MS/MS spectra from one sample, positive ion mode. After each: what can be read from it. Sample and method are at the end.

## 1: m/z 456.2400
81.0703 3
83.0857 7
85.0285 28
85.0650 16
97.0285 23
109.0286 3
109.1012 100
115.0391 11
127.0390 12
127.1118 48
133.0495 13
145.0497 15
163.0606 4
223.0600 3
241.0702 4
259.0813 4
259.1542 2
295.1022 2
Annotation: Fragments with one fitting formula: 115.0391 C5H7O3+, 109.1012 C8H13+, 85.0650 C5H9O+, 85.0285 C4H5O2+, 83.0857 C6H11+. Tentative formulas, best first: C26H34NO6+ (95% of fragment height). RT 113 s.

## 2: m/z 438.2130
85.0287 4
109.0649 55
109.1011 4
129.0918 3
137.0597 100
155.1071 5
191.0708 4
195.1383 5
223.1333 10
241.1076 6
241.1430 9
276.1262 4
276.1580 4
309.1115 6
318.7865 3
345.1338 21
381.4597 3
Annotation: Likely formula C22H28O8 ([M+NH4]+, ion C22H32NO8+). RT 126 s.

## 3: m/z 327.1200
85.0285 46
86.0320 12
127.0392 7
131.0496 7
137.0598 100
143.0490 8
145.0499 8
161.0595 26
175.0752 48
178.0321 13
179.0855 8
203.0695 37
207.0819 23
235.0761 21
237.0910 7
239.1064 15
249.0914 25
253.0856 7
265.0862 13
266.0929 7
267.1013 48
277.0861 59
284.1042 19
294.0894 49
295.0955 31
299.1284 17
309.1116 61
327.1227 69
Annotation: Fragments with one fitting formula: 127.0392 C6H7O3+, 85.0285 C4H5O2+. RT 127 s.

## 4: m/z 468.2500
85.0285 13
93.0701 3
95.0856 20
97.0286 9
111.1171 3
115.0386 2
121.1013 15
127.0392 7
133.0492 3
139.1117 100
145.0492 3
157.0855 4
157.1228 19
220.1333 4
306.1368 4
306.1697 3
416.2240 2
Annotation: Fragments with one fitting formula: 157.1228 C9H17O2+, 127.0392 C6H7O3+, 121.1013 C9H13+, 97.0286 C5H5O2+, 95.0856 C7H11+, 85.0285 C4H5O2+. Tentative formulas, best first: C24H39NO6P+ (97% of fragment height). RT 124 s.

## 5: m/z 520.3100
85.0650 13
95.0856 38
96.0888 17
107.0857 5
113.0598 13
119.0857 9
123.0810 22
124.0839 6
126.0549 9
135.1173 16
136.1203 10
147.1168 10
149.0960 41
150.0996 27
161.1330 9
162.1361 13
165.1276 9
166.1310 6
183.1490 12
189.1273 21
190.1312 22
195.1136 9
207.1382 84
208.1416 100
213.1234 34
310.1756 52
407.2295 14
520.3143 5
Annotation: Fragments with one fitting formula: 161.1330 C12H17+, 147.1168 C11H15+, 135.1173 C10H15+, 123.0810 C8H11O+, 119.0857 C9H11+, 113.0598 C6H9O2+, 95.0856 C7H11+, 85.0650 C5H9O+. RT 119 s.

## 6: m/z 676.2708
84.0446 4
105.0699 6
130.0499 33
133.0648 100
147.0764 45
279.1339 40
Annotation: Fragments with one fitting formula: 147.0764 C5H11N2O3+, 130.0499 C5H8NO3+, 105.0699 C8H9+. RT 85 s.

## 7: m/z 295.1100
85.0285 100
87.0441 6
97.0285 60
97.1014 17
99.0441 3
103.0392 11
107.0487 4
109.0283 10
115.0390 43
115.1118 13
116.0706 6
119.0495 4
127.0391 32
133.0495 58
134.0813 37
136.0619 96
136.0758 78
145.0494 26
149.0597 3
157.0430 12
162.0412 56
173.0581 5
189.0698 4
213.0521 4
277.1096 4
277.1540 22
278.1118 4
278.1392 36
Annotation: Fragments with one fitting formula: 136.0619 C5H6N5+, 134.0813 C5H12NO3+, 127.0391 C6H7O3+, 115.1118 C7H15O+, 115.0390 C5H7O3+, 97.1014 C7H13+, 97.0285 C5H5O2+, 85.0285 C4H5O2+. RT 106 s.

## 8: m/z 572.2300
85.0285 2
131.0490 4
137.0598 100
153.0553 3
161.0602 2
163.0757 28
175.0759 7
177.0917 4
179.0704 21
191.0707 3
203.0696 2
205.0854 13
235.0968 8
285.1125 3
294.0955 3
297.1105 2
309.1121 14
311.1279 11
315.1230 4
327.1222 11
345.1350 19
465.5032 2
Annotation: Tentative formulas, best first: C33H34NO8+ (95% of fragment height); C21H38N3O15+ (94% of fragment height). RT 120 s.

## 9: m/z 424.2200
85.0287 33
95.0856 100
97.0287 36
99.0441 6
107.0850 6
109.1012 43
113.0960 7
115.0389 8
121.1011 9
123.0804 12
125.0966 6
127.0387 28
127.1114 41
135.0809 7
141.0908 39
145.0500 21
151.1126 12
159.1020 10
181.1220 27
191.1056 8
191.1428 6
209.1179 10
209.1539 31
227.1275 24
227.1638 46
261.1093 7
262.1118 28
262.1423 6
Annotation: Tentative composition C18H34NO10+. This ion alone may not settle the call. RT 136 s.

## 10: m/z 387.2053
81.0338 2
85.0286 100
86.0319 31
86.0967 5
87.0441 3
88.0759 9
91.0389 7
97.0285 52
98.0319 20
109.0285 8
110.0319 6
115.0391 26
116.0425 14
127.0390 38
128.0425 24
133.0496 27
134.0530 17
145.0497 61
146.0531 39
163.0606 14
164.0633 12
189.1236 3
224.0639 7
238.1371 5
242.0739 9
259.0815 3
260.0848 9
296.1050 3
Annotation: Tentative composition C15H32NO10+. What was isolated is the M+1 isotope of that ion. RT 90 s.

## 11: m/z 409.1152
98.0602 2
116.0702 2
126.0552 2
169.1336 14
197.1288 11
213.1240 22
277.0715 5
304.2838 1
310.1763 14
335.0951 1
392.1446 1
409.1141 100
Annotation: Losses from the precursor: C5H8O4 to 277.0715. Tentative composition C14H26NaO10S+. This ion alone may not settle the call. RT 41 s.

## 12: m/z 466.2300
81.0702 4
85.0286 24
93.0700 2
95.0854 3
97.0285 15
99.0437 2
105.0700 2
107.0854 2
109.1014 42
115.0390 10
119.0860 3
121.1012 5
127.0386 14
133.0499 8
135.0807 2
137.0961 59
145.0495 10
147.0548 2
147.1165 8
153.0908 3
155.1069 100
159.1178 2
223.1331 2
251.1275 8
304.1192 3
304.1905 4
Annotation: Likely formula C20H32O11 ([M+NH4]+, ion C20H36NO11+). RT 129 s.

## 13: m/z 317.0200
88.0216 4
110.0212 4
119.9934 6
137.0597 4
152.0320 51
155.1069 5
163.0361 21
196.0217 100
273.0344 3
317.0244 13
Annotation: No confident match or formula. RT 113 s.

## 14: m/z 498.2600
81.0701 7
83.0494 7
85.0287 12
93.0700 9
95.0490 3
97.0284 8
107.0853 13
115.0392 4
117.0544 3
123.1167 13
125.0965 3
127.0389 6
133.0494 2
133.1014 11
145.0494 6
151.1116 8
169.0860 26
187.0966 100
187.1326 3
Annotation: Fragments with one fitting formula: 133.1014 C10H13+, 123.1167 C9H15+, 107.0853 C8H11+, 93.0700 C7H9+, 85.0287 C4H5O2+, 83.0494 C5H7O+, 81.0701 C6H9+. Tentative formulas, best first: C27H36N3O6+ (100% of fragment height); C25H41NO7P+ (100% of fragment height). RT 112 s.

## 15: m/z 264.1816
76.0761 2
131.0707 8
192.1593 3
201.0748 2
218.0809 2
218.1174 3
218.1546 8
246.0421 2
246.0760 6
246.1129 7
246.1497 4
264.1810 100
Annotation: Fragments with one fitting formula: 131.0707 C6H11O3+, 76.0761 C3H10NO+. RT 106 s.

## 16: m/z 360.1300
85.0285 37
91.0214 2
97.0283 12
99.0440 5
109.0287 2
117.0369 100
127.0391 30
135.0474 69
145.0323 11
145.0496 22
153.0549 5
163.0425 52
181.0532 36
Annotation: The ion is C15H22NO9+. Class: Organooxygen compounds. RT 42 s.

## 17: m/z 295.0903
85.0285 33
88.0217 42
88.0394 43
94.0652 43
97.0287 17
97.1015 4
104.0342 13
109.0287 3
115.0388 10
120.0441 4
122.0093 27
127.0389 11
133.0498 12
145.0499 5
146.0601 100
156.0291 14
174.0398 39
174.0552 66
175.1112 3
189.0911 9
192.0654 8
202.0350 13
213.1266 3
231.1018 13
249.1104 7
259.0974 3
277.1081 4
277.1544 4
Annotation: Fragments with one fitting formula: 115.0388 C5H7O3+, 104.0342 C3H6NO3+, 97.0287 C5H5O2+, 94.0652 C6H8N+, 88.0394 C3H6NO2+, 85.0285 C4H5O2+. Tentative formulas, best first: C11H16N2NaO6+ (83% of fragment height). RT 125 s.

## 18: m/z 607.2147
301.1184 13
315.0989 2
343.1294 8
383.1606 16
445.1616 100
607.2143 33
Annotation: Losses from the precursor: C6H10O5 to 445.1616. Tentative formulas, best first: C28H35N2O13+ (100% of fragment height). RT 109 s.

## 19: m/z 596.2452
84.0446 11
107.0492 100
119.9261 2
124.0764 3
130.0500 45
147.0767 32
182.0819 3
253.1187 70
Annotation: Fragments with one fitting formula: 147.0767 C5H11N2O3+, 130.0500 C5H8NO3+, 107.0492 C7H7O+, 84.0446 C4H6NO+. Tentative formulas, best first: C27H38N3O12+ (93% of fragment height). RT 34 s.

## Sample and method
Source: Cucumis melo
MS platform: Q Exactive
Sample: treatment: Pseudomonas 1606 and 3610 together; material: root
Title: bacterized plants
MassIVE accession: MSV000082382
